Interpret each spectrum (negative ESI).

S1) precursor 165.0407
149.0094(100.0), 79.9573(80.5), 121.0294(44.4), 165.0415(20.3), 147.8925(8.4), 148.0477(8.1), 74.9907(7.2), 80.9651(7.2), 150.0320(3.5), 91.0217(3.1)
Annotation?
Best ion formula, uncertain: C5H9O6-. This spectrum alone may not be enough to confirm it. The spectrum may be mixed. RT = 4.9 min CE 40.

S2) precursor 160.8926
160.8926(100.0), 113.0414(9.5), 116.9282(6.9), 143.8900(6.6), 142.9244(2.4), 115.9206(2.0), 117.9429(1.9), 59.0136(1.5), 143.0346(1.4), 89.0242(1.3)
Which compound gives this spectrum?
Unknown. RT = 4.9 min CE 40.

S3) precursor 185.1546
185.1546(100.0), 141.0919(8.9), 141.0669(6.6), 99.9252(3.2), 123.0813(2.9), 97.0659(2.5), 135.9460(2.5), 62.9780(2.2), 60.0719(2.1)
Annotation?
Likely formula C11H22O2 ([M-H]-, ion C11H21O2-). RT = 4.9 min CE 40.

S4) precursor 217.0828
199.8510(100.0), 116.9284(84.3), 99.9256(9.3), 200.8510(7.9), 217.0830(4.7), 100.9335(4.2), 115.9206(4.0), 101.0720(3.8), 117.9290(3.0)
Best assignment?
Likely formula C8H14N2O5 ([M-H]-, ion C8H13N2O5-). Some main peaks are unassigned, so the spectrum may be mixed. The spectrum may be mixed. RT = 4.9 min CE 40.

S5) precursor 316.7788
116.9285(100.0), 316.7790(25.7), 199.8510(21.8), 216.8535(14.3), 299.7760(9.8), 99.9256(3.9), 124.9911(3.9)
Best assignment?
Likely inorganic or metal-containing ion. Estimated probability 0.80. RT = 4.9 min CE 40.

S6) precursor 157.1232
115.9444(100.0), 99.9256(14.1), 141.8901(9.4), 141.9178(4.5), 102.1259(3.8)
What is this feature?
Best ion formula, uncertain: C9H17O2-. This scan alone may not settle the call. Some main peaks are unassigned, so the spectrum may be mixed. RT = 4.9 min CE 40.

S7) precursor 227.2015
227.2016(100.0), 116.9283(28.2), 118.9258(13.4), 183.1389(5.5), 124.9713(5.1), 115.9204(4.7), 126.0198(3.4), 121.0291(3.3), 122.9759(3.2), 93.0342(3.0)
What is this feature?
Likely formula C14H28O2 ([M-H]-, ion C14H27O2-). RT = 4.9 min CE 40.

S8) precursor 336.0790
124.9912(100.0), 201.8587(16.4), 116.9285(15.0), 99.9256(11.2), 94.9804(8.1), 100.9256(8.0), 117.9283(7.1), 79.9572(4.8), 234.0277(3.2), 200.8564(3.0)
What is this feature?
Formula candidates: C11H19N3O5PS- (score 0.09, explains 44%). RT = 4.9 min CE 40.

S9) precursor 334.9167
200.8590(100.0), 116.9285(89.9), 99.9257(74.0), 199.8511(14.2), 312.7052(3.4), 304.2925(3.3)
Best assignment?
Likely inorganic or metal-containing ion. Estimated probability 0.80. RT = 4.9 min CE 40.

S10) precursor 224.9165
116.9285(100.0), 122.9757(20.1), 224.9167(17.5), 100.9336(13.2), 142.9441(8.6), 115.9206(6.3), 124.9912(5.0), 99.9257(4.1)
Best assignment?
Likely inorganic or metal-containing ion. Estimated probability 0.80. RT = 4.9 min CE 40.

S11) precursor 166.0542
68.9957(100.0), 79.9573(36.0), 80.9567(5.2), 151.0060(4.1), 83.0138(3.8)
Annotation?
Best ion formula, uncertain: C5H12NO3S-. This scan alone may not settle the call. Some main peaks are unassigned, so the spectrum may be mixed. RT = 4.9 min CE 40.

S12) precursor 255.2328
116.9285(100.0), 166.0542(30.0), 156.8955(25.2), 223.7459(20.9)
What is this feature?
Composition C16H31O2-; not identified further. Some main peaks are unassigned, so the spectrum may be mixed. RT = 4.9 min CE 40.

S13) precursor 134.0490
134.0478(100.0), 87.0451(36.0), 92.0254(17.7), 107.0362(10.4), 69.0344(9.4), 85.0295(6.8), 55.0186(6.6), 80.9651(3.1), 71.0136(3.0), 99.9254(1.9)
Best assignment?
Not annotated. RT = 4.9 min CE 40.

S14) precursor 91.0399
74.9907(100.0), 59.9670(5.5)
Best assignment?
Likely formula C3H8O3 ([M-H]-, ion C3H7O3-). Some main peaks are unassigned, so the spectrum may be mixed. The spectrum may be mixed. RT = 4.9 min CE 40.

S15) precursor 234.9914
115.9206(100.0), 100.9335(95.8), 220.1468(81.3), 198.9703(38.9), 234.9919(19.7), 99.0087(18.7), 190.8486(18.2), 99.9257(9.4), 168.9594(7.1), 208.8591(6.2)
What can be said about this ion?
Likely metal adduct ion. Estimated probability 0.56. RT = 4.9 min CE 40.

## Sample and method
MS platform: Thermo Q Exactive HF-X Orbitrap
Method: data-dependent MS/MS, negative mode
Run type: pooled QC
This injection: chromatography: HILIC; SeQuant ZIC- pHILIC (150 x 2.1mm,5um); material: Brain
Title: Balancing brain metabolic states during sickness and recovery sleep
